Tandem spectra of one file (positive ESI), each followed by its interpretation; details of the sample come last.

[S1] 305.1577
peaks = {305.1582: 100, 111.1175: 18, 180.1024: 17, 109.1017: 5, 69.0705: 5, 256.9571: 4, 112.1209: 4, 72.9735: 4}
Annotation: Tentative composition C12H26NaO7+. This ion alone may not settle the call. Elutes at 19.0 min.

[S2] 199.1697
peaks = {69.0708: (100, "C5H9+"), 111.1174: (67, "C8H15+ (loss of C4H8O2)"), 83.0863: (14, "C6H11+"), 55.0552: (13, "C4H7+"), 97.1018: (9, "C7H13+"), 57.0706: (4, "C4H9+"), 123.0815: 4, 95.0862: (4, "C7H11+")}
Annotation: C12H23O2+; most likely C12H22O2 as [M+H]+. No structure assigned. Confidence 0.87. Elutes at 18.9 min.

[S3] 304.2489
peaks = {111.1174: (100, "C8H15+"), 69.0707: (27, "C5H9+"), 199.1700: (10, "C12H23O2+"), 180.1030: 7}
Annotation: [M+NH4]+ of C16H30O4, probably 2,2,4-Trimethyl-1,3-pentadienol diisobutyrate, CC(C)C(=O)OCC(C)(C)C(OC(=O)C(C)C)C(C)C. Confidence 0.86. Elutes at 18.9 min.
Possible structures for C16H30O4 [M+NH4]+ (probability): 2,2,4-Trimethyl-1,3-pentadienol diisobutyrate, CC(C)C(=O)OCC(C)(C)C(OC(=O)C(C)C)C(C)C, p=0.86; (3-butanoyloxy-2,2,4-trimethylpentyl) butanoate, CCCC(=O)OCC(C)(C)C(OC(=O)CCC)C(C)C, p=0.04; none of these, p=0.10

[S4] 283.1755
peaks = {95.0861: (100, "C7H11+"), 69.0708: (84, "C5H9+"), 83.0863: (80, "C6H11+"), 109.1015: (77, "C8H13+"), 89.0602: (70, "C4H9O2+"), 81.0707: (69, "C6H9+"), 101.0603: (63, "C5H9O2+"), 121.1016: (57, "C9H13+"), 71.0864: (57, "C5H11+"), 57.0707: (53, "C4H9+"), 97.1018: (49, "C7H13+"), 135.1178: (45, "C10H15+"), 85.1022: (45, "C6H13+"), 123.1179: (40, "C9H15+"), 67.0553: (37, "C5H7+"), 265.2534: 36, 97.0659: (36, "C6H9O+"), 133.0866: (31, "C6H13O3+"), 107.0861: (25, "C8H11+"), 111.1176: (14, "C8H15+"), 71.0502: (14, "C4H7O+"), 149.1331: (13, "C11H17+"), 247.2435: 13, 93.0706: (13, "C7H9+"), 55.0552: (12, "C4H7+"), 83.0501: (11, "C5H7O+"), 111.0819: (10, "C7H11O+"), 165.1640: 10, 125.0970: (9, "C8H13O+"), 115.0763: (8, "C6H11O2+"), 191.1806: 8, 57.0348: 7, 137.1345: 7, 68.9453: 6, 96.1304: 6, 177.1640: 6}
Annotation: C12H27O7+; most likely C12H26O7 as [M+H]+. No structure assigned. Confidence 0.76. Elutes at 19.2 min.
Possible structures for C12H26O7 [M+H]+ (probability): Hexaethylene glycol, OCCOCCOCCOCCOCCOCCO, p=0.29; none of these, p=0.71

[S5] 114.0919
peaks = {114.0919: (100, "C6H12NO+ (precursor)"), 69.0710: (26, "C5H9+ (loss of CH3NO)"), 91.0580: 11, 97.0657: (8, "C6H9O+ (loss of NH3)"), 79.0556: 7, 71.0301: 6, 62.0245: 5, 55.9183: 4}
Annotation: The ion is C6H12NO+. This scan alone may not settle the call. Confidence 0.97. Elutes at 18.8 min.

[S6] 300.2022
peaks = {89.0605: (100, "C4H9O2+"), 133.0865: (62, "C6H13O3+"), 283.2647: 22, 95.0864: (18, "C7H11+"), 81.0707: (16, "C6H9+"), 69.0709: (14, "C5H9+"), 97.1021: (8, "C7H13+"), 71.0864: (7, "C5H11+"), 83.0863: (7, "C6H11+"), 177.1131: 6, 283.1765: (6, "C12H27O7+ (loss of NH3)"), 109.1019: (6, "C8H13+"), 57.0709: (5, "C4H9+"), 121.1018: (4, "C9H13+")}
Annotation: [M+NH4]+ of C12H26O7, probably Hexaethylene glycol, OCCOCCOCCOCCOCCOCCO. Class: Organooxygen compounds. Confidence 0.90. Elutes at 18.8 min.
Possible structures for C12H26O7 [M+NH4]+ (probability): Hexaethylene glycol, OCCOCCOCCOCCOCCOCCO, p=0.90; none of these, p=0.10

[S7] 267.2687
peaks = {95.0862: (100, "C7H11+"), 109.1017: (71, "C8H13+"), 83.0864: (59, "C6H11+"), 81.0707: (54, "C6H9+"), 97.1017: (35, "C7H13+"), 123.1175: (29, "C9H15+"), 69.0708: (24, "C5H9+"), 57.0710: (20, "C4H9+"), 67.0553: (17, "C5H7+"), 71.0866: (8, "C5H11+"), 111.1176: (8, "C8H15+"), 85.1022: (8, "C6H13+"), 55.0552: (7, "C4H7+"), 71.0502: (6, "C4H7O+"), 98.9849: 6, 249.2597: (4, "C18H33+ (loss of H2O)")}
Annotation: A weak lead: FOH 18:2, C18H34O, [M+H]+. Confidence 0.53. Elutes at 18.8 min.

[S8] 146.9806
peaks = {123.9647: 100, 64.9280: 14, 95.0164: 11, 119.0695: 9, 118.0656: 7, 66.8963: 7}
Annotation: Reads as inorganic or metal-containing ion. Confidence 0.80. Elutes at 19.1 min.

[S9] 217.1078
peaks = {217.1065: (100, "C10H17O5+ (precursor)"), 173.0816: (71, "C8H13O4+ (loss of C2H4O)"), 155.0705: (65, "C8H11O3+ (loss of C2H6O2)"), 111.0448: (56, "C6H7O2+"), 89.0608: (9, "C4H9O2+"), 83.0869: (7, "C6H11+"), 83.0499: (7, "C5H7O+"), 69.0710: (6, "C5H9+"), 79.0384: (5, "C2H7O3+"), 59.9440: 5}
Annotation: Tentatively Lactone G (AA-DEG), O=C1CCCCC(=O)OCCOCCO1 (C10H16O5, [M+H]+). Confidence 0.66. Elutes at 18.7 min.
Possible structures (probability): Lactone G (AA-DEG), O=C1CCCCC(=O)OCCOCCO1 as [M+H]+, p=0.66; bis(2-hydroxyethyl) hexanedioate, O=C(CCCCC(=O)OCCO)OCCO as [M+H-H2O]+, p=0.07; 6-[2-(2-hydroxyethoxy)ethoxy]-6-oxohexanoic acid, O=C(O)CCCCC(=O)OCCOCCO as [M+H-H2O]+, p=0.06; none of these, p=0.21

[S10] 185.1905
peaks = {69.0709: (100, "C5H9+"), 167.1076: 93, 83.0863: (47, "C6H11+"), 121.1020: 41, 55.0551: (30, "C4H7+"), 85.0656: (25, "C5H9O+"), 121.0654: 25, 149.0966: 24}
Annotation: Tentative composition C12H25O+. Confidence 0.89. Elutes at 18.6 min.

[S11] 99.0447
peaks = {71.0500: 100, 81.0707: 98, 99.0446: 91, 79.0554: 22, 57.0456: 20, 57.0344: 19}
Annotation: Tentative composition C5H7O2+. This scan alone may not settle the call. Elutes at 18.8 min.

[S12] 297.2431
peaks = {95.0862: (100, "C7H11+"), 283.0327: 82, 281.0516: 53, 81.0705: (27, "C6H9+"), 69.0708: (26, "C5H9+"), 109.1019: (25, "C8H13+"), 55.0553: (24, "C4H7+"), 83.0502: (23, "C5H7O+"), 97.1022: (22, "C7H13+"), 95.0503: (21, "C6H7O+"), 71.0865: (18, "C5H11+"), 121.1017: (18, "C9H13+"), 57.0709: (17, "C4H9+"), 83.0865: (17, "C6H11+"), 85.1018: (17, "C6H13+"), 79.9042: 12}
Annotation: The ion is C18H33O3+. This scan alone may not settle the call. Confidence 0.96. Elutes at 19.2 min.

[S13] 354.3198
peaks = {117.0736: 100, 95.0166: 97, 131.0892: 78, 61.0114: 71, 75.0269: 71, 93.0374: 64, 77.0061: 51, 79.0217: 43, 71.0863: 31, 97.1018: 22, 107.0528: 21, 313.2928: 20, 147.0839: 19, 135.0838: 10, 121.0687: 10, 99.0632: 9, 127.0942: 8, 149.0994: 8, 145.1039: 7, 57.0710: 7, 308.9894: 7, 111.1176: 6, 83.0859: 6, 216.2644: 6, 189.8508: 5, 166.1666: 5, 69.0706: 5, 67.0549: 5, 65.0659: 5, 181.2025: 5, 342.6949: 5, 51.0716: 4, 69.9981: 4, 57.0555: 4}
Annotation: Fragments with one fitting formula: 111.1176 C8H15+, 97.1018 C7H13+, 83.0859 C6H11+, 71.0863 C5H11+, 69.0706 C5H9+, 67.0549 C5H7+, 57.0710 C4H9+. Elutes at 19.1 min.

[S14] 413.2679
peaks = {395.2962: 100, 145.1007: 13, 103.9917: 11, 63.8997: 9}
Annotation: Tentative composition C24H38NaO4+. This scan alone may not settle the call. Elutes at 18.8 min.

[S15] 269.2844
peaks = {69.0708: (100, "C5H9+"), 97.1019: (75, "C7H13+"), 83.0863: (70, "C6H11+"), 57.0708: (54, "C4H9+"), 55.0552: (46, "C4H7+"), 71.0863: (31, "C5H11+"), 95.0862: (27, "C7H11+"), 111.1172: (25, "C8H15+"), 85.1020: (22, "C6H13+"), 109.1021: (17, "C8H13+"), 121.1018: 10, 98.9851: 9, 81.0707: (8, "C6H9+"), 135.1174: 7, 147.9763: 5, 78.0449: 4}
Annotation: A weak lead: FOH 18:1, C18H36O, [M+H]+. Confidence 0.58. Elutes at 18.8 min.

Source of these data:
Species: Mus musculus
Instrument: Q-Exactive
Study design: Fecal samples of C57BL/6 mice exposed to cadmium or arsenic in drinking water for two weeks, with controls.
Strain: C57BL/6
Material: feces
Time: 2 weeks exposure
Medium: drinking water
Method: nanoLC Q-Exactive positive DDA
Project: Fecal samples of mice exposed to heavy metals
